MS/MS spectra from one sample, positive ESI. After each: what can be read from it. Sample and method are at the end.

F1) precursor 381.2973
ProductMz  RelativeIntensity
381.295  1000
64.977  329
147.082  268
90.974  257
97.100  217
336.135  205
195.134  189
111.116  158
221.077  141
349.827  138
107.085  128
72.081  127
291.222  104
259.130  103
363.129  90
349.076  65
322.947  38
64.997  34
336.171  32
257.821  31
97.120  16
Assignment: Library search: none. No confident formula. Low-mass fragments fit 111.116 C8H15+, 107.085 C8H11+, 72.081 C4H10N+. Eluted at 4120 s.

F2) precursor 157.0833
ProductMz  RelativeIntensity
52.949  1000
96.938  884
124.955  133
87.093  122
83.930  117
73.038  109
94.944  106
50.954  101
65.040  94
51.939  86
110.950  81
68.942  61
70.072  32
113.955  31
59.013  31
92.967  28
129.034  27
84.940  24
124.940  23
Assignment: Likely inorganic or metal-containing ion. Confidence 0.80. Eluted at 4155 s.

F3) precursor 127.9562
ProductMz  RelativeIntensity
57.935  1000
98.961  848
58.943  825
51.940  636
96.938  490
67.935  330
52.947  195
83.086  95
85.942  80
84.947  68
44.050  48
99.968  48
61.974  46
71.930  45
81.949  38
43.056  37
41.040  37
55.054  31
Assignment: Likely inorganic or metal-containing ion. Confidence 0.80. Eluted at 4188 s.

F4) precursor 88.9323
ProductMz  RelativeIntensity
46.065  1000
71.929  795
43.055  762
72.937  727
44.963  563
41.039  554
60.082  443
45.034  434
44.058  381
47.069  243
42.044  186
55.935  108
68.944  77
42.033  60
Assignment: Probably not a sample metabolite as such: iron adduct ion, FeHO2+. Confidence 0.97. Eluted at 4200 s.

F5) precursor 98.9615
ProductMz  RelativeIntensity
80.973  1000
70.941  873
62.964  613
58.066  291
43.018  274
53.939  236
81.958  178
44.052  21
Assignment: Likely inorganic or metal-containing ion. Confidence 0.80. Eluted at 4166 s.

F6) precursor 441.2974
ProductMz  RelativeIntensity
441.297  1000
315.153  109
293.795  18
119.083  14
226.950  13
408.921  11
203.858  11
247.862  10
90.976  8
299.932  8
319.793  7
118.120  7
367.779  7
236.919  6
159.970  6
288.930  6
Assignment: Best ion formula, uncertain: C26H42NaO4+. Eluted at 4131 s.

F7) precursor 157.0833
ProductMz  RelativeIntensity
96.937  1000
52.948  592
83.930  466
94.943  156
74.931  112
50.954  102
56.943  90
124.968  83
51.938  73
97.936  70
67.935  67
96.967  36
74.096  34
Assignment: Likely inorganic or metal-containing ion. Confidence 0.80. Eluted at 4196 s.

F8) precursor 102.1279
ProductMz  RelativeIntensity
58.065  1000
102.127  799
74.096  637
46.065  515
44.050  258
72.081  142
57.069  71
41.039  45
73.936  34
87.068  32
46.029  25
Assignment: [M+H]+ of C6H15N; a weak lead is Triethylamine, CCN(CC)CC or something close to it. Class: Organonitrogen compounds. Confidence 0.50. Eluted at 4122 s.
Structure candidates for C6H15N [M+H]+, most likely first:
Triethylamine, CCN(CC)CC, p=0.48
not listed, p=0.52
Fragment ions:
m/z 41.039 C3H5+ (C3H11N lost)
m/z 44.050 C2H6N+ (C4H10 lost)
m/z 46.065 C2H8N+ (C4H8 lost)
m/z 57.069 C4H9+ (C2H7N lost)
m/z 58.065 C3H8N+ (C3H8 lost)
m/z 72.081 C4H10N+ (C2H6 lost)
m/z 74.096 C4H12N+ (C2H4 lost)
m/z 102.127 precursor

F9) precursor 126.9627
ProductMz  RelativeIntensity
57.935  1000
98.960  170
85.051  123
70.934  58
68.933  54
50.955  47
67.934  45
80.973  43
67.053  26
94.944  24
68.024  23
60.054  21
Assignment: Likely inorganic or metal-containing ion. Confidence 0.80. Eluted at 4136 s.

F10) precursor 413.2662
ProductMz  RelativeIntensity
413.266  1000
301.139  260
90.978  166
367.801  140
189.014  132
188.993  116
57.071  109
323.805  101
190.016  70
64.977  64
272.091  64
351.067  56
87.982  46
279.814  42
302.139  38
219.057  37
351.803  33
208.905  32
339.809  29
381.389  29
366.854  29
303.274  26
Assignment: [M+Na]+ of C24H38O4; a weak lead is Diisooctyl phthalate, CC(C)CCCCCOC(=O)c1ccccc1C(=O)OCCCCCC(C)C or something close to it. Eluted at 4209 s.

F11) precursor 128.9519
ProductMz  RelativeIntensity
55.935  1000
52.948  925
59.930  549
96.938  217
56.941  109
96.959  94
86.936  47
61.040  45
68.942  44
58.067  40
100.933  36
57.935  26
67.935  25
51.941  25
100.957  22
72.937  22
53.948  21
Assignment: Likely inorganic or metal-containing ion. Confidence 0.80. Eluted at 4183 s.

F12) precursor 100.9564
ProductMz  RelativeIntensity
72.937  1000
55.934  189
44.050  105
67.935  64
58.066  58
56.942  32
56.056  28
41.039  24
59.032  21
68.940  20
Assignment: Likely inorganic or metal-containing ion. Confidence 0.80. Eluted at 4207 s.

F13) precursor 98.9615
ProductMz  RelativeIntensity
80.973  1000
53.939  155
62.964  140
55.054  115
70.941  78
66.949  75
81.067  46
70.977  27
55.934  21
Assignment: Likely inorganic or metal-containing ion. Confidence 0.80. Eluted at 4203 s.

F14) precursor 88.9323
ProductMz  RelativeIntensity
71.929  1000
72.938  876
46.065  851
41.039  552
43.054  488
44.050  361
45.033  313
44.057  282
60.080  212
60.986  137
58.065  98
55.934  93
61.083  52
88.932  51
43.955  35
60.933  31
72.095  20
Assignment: Probably not a sample metabolite as such: iron adduct ion, FeHO2+. Confidence 0.97. Eluted at 4151 s.

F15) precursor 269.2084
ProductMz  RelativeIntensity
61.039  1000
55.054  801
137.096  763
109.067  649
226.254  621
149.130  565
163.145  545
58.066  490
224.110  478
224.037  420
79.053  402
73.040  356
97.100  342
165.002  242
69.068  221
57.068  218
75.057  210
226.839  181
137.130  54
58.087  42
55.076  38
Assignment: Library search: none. No confident formula. Low-mass fragments fit 97.100 C7H13+, 58.066 C3H8N+, 55.054 C4H7+. Eluted at 4169 s.

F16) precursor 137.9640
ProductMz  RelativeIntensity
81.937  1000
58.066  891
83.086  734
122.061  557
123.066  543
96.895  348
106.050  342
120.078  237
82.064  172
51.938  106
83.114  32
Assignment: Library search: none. No confident formula. Eluted at 4184 s.

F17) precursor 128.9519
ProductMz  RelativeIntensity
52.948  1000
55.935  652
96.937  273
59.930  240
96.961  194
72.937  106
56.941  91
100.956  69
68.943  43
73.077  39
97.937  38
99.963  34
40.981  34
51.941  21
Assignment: Likely inorganic or metal-containing ion. Confidence 0.80. Eluted at 4126 s.

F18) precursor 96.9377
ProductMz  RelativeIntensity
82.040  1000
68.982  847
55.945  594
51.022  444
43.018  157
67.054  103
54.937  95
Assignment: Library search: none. No confident formula. Eluted at 4148 s.

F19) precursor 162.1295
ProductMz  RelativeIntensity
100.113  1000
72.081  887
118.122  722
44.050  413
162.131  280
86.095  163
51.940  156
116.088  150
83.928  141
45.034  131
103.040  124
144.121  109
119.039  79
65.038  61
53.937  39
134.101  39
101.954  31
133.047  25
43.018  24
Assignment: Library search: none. No confident formula. Losses from the precursor: C2H6O to 116.088. Low-mass fragments fit 72.081 C4H10N+, 44.050 C2H6N+. Eluted at 4142 s.

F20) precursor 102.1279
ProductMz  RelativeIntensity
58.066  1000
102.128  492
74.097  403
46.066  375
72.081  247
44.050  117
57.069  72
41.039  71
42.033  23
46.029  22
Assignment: [M+H]+ of C6H15N; a weak lead is Triethylamine, CCN(CC)CC or something close to it. Class: Organonitrogen compounds. Confidence 0.50. Eluted at 4153 s.
Structure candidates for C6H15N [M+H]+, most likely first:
Triethylamine, CCN(CC)CC, p=0.48
not listed, p=0.52
Fragment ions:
m/z 41.039 C3H5+ (C3H11N lost)
m/z 44.050 C2H6N+ (C4H10 lost)
m/z 46.066 C2H8N+ (C4H8 lost)
m/z 57.069 C4H9+ (C2H7N lost)
m/z 58.066 C3H8N+ (C3H8 lost)
m/z 72.081 C4H10N+ (C2H6 lost)
m/z 74.097 C4H12N+ (C2H4 lost)
m/z 102.128 precursor

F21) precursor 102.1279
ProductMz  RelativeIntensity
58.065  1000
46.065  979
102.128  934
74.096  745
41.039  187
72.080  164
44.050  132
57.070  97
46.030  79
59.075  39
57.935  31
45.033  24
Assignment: [M+H]+ of C6H15N; a weak lead is Triethylamine, CCN(CC)CC or something close to it. Class: Organonitrogen compounds. Confidence 0.50. Eluted at 4192 s.
Structure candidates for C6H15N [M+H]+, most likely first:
Triethylamine, CCN(CC)CC, p=0.47
not listed, p=0.53
Fragment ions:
m/z 41.039 C3H5+ (C3H11N lost)
m/z 44.050 C2H6N+ (C4H10 lost)
m/z 46.065 C2H8N+ (C4H8 lost)
m/z 57.070 C4H9+ (C2H7N lost)
m/z 58.065 C3H8N+ (C3H8 lost)
m/z 72.080 C4H10N+ (C2H6 lost)
m/z 74.096 C4H12N+ (C2H4 lost)
m/z 102.128 precursor

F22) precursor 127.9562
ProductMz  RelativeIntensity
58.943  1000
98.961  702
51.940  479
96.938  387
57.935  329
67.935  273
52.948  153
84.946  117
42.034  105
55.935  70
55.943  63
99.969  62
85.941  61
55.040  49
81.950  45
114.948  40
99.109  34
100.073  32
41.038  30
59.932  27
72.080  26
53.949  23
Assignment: Likely inorganic or metal-containing ion. Confidence 0.80. Eluted at 4150 s.

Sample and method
Sample origin: Homo sapiens
Mass spectrometer: 6545 Q-TOF LC/MS
Study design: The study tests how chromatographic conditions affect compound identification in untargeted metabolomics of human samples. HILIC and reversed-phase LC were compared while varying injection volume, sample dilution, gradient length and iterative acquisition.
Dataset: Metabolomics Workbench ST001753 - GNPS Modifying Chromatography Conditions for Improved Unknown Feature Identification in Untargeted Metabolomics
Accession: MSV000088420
